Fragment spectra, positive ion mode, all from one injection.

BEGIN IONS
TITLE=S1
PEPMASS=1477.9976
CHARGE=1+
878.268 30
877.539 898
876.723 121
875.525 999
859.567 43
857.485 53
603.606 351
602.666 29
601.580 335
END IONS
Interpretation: Ion formula probably C81H148NaO17P2+. A better scan would help confirm this. Some main peaks are unassigned, so the spectrum may be mixed. Eluted at 67.2 min.

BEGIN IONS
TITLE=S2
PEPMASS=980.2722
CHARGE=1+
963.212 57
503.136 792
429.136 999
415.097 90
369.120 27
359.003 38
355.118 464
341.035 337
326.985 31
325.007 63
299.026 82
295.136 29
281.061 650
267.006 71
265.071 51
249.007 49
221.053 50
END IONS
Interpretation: Reads as siloxane background ion. A better scan would help confirm this. Eluted at 67.4 min.

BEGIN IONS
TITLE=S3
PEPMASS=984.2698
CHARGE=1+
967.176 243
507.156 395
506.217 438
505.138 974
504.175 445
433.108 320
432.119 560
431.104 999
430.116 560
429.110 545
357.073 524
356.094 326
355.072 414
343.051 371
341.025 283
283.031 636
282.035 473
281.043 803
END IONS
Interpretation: Reads as siloxane background ion. A better scan would help confirm this. Eluted at 67.5 min.

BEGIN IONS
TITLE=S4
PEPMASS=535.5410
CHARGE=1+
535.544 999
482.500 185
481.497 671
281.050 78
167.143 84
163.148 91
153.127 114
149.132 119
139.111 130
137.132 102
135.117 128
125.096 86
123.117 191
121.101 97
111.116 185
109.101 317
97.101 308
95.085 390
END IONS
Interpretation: Reads as inorganic or metal-containing ion. A better scan would help confirm this. Eluted at 67.5 min.

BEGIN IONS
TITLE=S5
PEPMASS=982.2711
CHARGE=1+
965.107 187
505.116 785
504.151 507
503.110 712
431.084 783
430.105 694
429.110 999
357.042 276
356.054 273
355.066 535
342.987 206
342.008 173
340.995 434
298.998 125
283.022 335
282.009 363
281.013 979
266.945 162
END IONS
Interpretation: Reads as siloxane background ion. A better scan would help confirm this. Eluted at 67.4 min.

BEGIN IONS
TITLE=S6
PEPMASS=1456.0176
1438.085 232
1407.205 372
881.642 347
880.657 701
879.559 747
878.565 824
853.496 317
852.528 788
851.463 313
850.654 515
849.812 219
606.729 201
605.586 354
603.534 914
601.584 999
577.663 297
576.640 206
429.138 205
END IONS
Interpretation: Ion formula probably C81H149O17P2+. Some main peaks are unassigned, so the spectrum may be mixed. Eluted at 67.1 min.

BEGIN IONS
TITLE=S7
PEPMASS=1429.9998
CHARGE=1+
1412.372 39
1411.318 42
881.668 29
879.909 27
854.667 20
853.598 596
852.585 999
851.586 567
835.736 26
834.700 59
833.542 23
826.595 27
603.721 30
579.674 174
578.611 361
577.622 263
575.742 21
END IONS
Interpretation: Ion formula probably C79H147O17P2+. This ion alone may not settle the call. Some main peaks are unassigned, so the spectrum may be mixed. Eluted at 67.3 min.

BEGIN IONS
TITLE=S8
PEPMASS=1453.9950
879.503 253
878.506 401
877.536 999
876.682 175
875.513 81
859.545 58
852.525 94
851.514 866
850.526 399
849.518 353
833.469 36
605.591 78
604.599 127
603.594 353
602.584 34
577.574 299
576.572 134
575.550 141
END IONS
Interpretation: Ion formula probably C79H146NaO17P2+. The selected precursor is its M+2 isotope peak. Eluted at 67.4 min.

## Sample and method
Species: Homo sapiens
MS platform: LTQ Orbitrap Velos
Time: 3 hours
Method: lipidomics, positive mode
Material: Calu-3 2B4 cells
Treatment: MERS-CoV delta16 mutant infection
Dataset: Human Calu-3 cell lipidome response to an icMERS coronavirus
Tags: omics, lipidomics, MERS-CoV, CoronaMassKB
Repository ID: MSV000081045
